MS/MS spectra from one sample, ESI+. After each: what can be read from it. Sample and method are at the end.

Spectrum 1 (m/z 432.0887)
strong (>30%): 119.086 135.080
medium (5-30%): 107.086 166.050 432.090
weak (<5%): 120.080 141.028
Ranked ion formulas (unconfirmed): C13H23NO13P+ (score 0.51, explains 85%); C16H22N3O7S2+ (score 0.39, explains 93%). If right, neutral C13H22NO13P, [M+H]+. Under C13H23NO13P+: fragments: 166.050 C8H8NO3+, 135.080 C9H11O+, 119.086 C9H11+, 107.086 C8H11+. RT 7.0 min.

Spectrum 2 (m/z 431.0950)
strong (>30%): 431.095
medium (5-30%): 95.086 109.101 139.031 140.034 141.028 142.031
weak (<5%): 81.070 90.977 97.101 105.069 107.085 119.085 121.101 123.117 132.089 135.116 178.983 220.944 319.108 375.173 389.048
Tentative composition C19H20NaO10+. This scan alone may not settle the call. RT 7.1 min.

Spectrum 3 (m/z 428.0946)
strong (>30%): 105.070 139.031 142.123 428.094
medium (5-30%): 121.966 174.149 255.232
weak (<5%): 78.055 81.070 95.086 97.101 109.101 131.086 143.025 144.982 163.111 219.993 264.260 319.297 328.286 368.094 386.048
Small ions: 174.149 C9H20NO2+, 142.123 C8H16NO+, 105.070 C8H9+, 81.070 C6H9+. Ranked ion formulas (unconfirmed): C14H23NO12P+ (score 0.14, explains 75%). RT 7.1 min.

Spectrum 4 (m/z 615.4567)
strong (>30%): 89.060 133.086 615.459 [C36H64NaO6+ precursor]
medium (5-30%): 80.055 85.101 [C6H13+] 87.044 [C4H7O2+] 97.101 [C7H13+] 102.068 117.091 [C6H13O2+] 119.086 [C9H11+] 177.112 199.125 221.139 337.234 [C18H34NaO4+]
weak (<5%): 83.086 [C6H11+] 111.117 124.081 131.070 155.099 335.218
Tentative composition C36H64NaO6+. This scan alone may not settle the call. RT 7.1 min.

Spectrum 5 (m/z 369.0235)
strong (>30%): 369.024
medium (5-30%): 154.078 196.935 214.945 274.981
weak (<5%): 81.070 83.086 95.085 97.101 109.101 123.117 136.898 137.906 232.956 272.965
Likely inorganic or metal-containing ion. RT 7.2 min.

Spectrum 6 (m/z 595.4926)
strong (>30%): 81.070 [C6H9+] 83.086 [C6H11+] 89.060 95.086 [C7H11+] 97.101 [C7H13+] 107.085 [C8H11+] 109.101 [C8H13+] 121.101 [C9H13+] 139.112 [C9H15O+] 279.231 [C18H31O2+] 391.358 [C26H47O2+] 559.470 [C36H63O4+ loss of 2 H2O] 577.482 [C36H65O5+ loss of H2O]
medium (5-30%): 93.070 [C7H9+] 133.086 133.101 [C10H13+] 135.117 [C10H15+] 149.133 [C11H17+] 203.129 [C10H19O4+] 263.237 [C18H31O+] 405.372 [C27H49O2+ loss of C9H18O4] 435.348 [C27H47O4+ loss of C9H20O2]
Likely formula C36H66O6 ([M+H]+, ion C36H67O6+). RT 7.2 min.

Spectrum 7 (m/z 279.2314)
strong (>30%): 81.070 [C6H9+ loss of C12H22O2] 95.086 [C7H11+ loss of C11H20O2] 149.023 279.232 [C18H31O2+ precursor]
medium (5-30%): 93.070 [C7H9+ loss of C11H22O2] 107.085 [C8H11+ loss of C10H20O2] 109.101 [C8H13+ loss of C10H18O2] 121.101 [C9H13+ loss of C9H18O2] 123.117 [C9H15+ loss of C9H16O2] 135.116 [C10H15+ loss of C8H16O2] 137.132 [C10H17+ loss of C8H14O2] 219.057
weak (<5%): 80.948 131.086 147.117 149.133 151.148 159.117 184.889 261.221 [C18H29O+ loss of H2O]
Ion formula C18H31O2+; adduct and structure open. Likely class: Fatty Acyls. RT 7.2 min.

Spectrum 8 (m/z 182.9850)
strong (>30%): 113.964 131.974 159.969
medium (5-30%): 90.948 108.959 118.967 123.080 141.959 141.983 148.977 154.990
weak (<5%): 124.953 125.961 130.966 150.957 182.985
Likely inorganic or metal-containing ion. RT 7.2 min.

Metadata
Organism: Homo sapiens
Instrument: Q Exactive
Extract: methanol-water (1:1)
Method: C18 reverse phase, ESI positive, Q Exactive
Clinical group: no disease reported
Material: tooth powder
Dataset: phase2 1000 teeth
MassIVE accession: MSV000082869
